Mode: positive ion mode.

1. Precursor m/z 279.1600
57.070 4 C4H9+
149.024 100 C8H5O3+ loss of C8H18O
Assignment: Tentatively MEHP, CCCCC(CC)COC(=O)c1ccccc1C(=O)O (C16H22O4, [M+H]+). Likely class: Benzene and substituted derivatives. (p = 0.66).
Candidates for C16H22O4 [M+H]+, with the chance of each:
0.66 MEHP, CCCCC(CC)COC(=O)c1ccccc1C(=O)O
0.04 Octyl hydrogen phthalate, CCCCCCCCOC(=O)c1ccccc1C(=O)O
0.30 something else

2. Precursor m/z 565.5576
57.034 35 C3H5O+
57.070 75 C4H9+
71.086 100 C5H11+
78.076 5
85.101 84 C6H13+
97.101 6 C7H13+
99.117 6 C7H15+
150.821 5
155.180 6 C11H23+
565.559 39 C37H73O3+ (precursor)
Assignment: Best ion formula, uncertain: C37H73O3+. This ion alone may not settle the call. (p = 0.83).

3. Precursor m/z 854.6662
71.014 7
95.086 8 C7H11+
129.059 8
132.910 8
184.074 9 C5H15NO4P+
221.743 8
230.848 8
425.398 56 C27H53O3+
641.014 9
713.643 100 C47H85O4+ loss of C2H8NO4P
Assignment: Best ion formula, uncertain: C49H93NO8P+. Likely class: Glycerophospholipids. (p = 0.77).

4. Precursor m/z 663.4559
439.204 12 C26H32O4P+
495.266 100 C30H40O4P+ loss of C12H24
551.329 61 C34H48O4P+ loss of C8H16
607.394 42 C38H56O4P+ loss of C4H8
663.452 6 C42H64O4P+ (precursor)
Assignment: [M+H]+ of C42H63O4P, probably Tris(2,4-di-tert-butylphenyl)phosphate, CC(C)(C)c1ccc(OP(=O)(Oc2ccc(C(C)(C)C)cc2C(C)(C)C)Oc2ccc(C(C)(C)C)cc2C(C)(C)C)c(C(C)(C)C)c1. (p = 0.80).
Candidates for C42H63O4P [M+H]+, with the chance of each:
0.80 Tris(2,4-di-tert-butylphenyl)phosphate, CC(C)(C)c1ccc(OP(=O)(Oc2ccc(C(C)(C)C)cc2C(C)(C)C)Oc2ccc(C(C)(C)C)cc2C(C)(C)C)c(C(C)(C)C)c1
0.04 tris(3,5-ditert-butylphenyl) phosphate, CC(C)(C)c1cc(OP(=O)(Oc2cc(C(C)(C)C)cc(C(C)(C)C)c2)Oc2cc(C(C)(C)C)cc(C(C)(C)C)c2)cc(C(C)(C)C)c1
0.16 something else

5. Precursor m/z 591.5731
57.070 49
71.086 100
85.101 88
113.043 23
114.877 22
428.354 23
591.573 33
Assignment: Ranked ion formulas (unconfirmed): C39H75O3+ 0.57. Under C39H75O3+: fragment formulas: 85.101 C6H13+, 71.086 C5H11+, 57.070 C4H9+.

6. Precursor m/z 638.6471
180.135 7
301.163 7
354.374 8 C23H48NO+
434.877 6
620.533 9
620.633 100 C41H82NO2+ loss of H2O
Assignment: Likely the lipid Cer 41:0;O2 (C41H83NO3, [M+H]+). (p = 0.81).

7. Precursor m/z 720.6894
59.061 15
60.045 100 C2H6NO+
290.282 13
291.269 21 C20H35O+
308.295 69 C20H38NO+
332.381 11
506.790 13
524.805 14
661.887 12
Assignment: A weak lead: Cer 46:2;O3, C46H89NO4, [M+H]+. (p = 0.50).

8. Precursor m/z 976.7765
184.074 100 C5H15NO4P+
Assignment: Likely the lipid PC 50:5 (C58H106NO8P, [M+H]+). (p = 0.81).

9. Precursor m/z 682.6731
54.938 8
60.045 39 C2H6NO+
129.143 8
173.979 7
226.044 8
228.741 7
310.308 8
407.734 9
483.705 9
664.662 100 C43H86NO3+ loss of H2O
Assignment: Composition C43H88NO4+; not identified further. Likely class: Sphingolipids. (p = 0.90).

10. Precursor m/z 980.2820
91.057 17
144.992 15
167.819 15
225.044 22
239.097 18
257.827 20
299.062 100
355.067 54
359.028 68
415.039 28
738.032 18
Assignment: Likely siloxane background ion. (p = 0.95).

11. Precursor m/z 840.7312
63.931 4
84.992 4 C3HO3+
219.828 5
264.269 6 C18H34N+
292.300 100 C20H38N+
335.908 5
660.663 9
Assignment: Likely the lipid HexCer 44:1;O2 (C50H97NO8, [M+H]+). (p = 0.70).

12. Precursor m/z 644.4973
61.030 8
61.978 9
68.089 9
89.060 100 C4H9O2+
133.086 86 C6H13O3+
177.113 59 C8H17O4+
321.247 12 C23H31N+•
417.295 13
Assignment: [M+NH4]+ of C32H66O11; a weak lead is CCCCCCCCCCCCOCCOCCOCCOCCOCCOCCOCCOCCOCCOCCO or something close to it. Likely class: Organooxygen compounds. (p = 0.62).
Candidates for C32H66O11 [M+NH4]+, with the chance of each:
0.62 CCCCCCCCCCCCOCCOCCOCCOCCOCCOCCOCCOCCOCCOCCO
0.38 something else

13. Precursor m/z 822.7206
292.300 100 C20H38N+
401.025 7
461.936 8
547.117 8
633.876 8
Assignment: Likely the lipid HexCer 44:1;O2 (C50H97NO8, [M+H-H2O]+). (p = 0.84).

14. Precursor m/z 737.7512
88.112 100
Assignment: Fragments with one fitting formula: 88.112 C5H14N+. Ranked ion formulas (unconfirmed): C47H97N2O3+ 0.61. The first would be C47H96N2O3 as [M+H]+.

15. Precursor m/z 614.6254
264.269 100 C18H34N+
614.628 5 C42H80NO+ (precursor)
Assignment: Best ion formula, uncertain: C42H80NO+. (p = 0.50).

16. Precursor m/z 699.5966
57.070 26 C4H9+
71.086 37 C5H11+
73.029 9 C3H5O2+
83.086 7 C6H11+
85.101 26 C6H13+
97.102 11 C7H13+
105.001 100 C3H5O2S+
111.117 10 C8H15+
123.011 16 C3H7O3S+
245.214 7
387.428 7
392.887 7
429.307 11
Assignment: C42H83O5S+; most likely C42H82O5S as [M+H]+. No structure assigned. Likely class: Carboxylic acids and derivatives. (p = 0.88).
Candidates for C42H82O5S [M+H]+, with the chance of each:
0.30 octadecyl 3-(3-octadecoxy-3-oxopropyl)sulfinylpropanoate, CCCCCCCCCCCCCCCCCCOC(=O)CCS(=O)CCC(=O)OCCCCCCCCCCCCCCCCCC
0.03 CC(C)CCCCCCCCCCCCCCCOC(=O)CC[S+]([O-])CCC(=O)OCCCCCCCCCCCCCCCC(C)C (in silico)
0.67 something else

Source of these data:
Source: Homo sapiens
Mass spectrometer: Thermo Q Exactive Orbitrap
This injection: method: positive polarity, reversed-phase C18; material: LNCaP AI cells; strain: LNCaP AI; extract: butanol-methanol (1:1); chromatography: Reversed phase; Acquity CSH C18 (100 x 2.1mm, 1.7um)
Dataset: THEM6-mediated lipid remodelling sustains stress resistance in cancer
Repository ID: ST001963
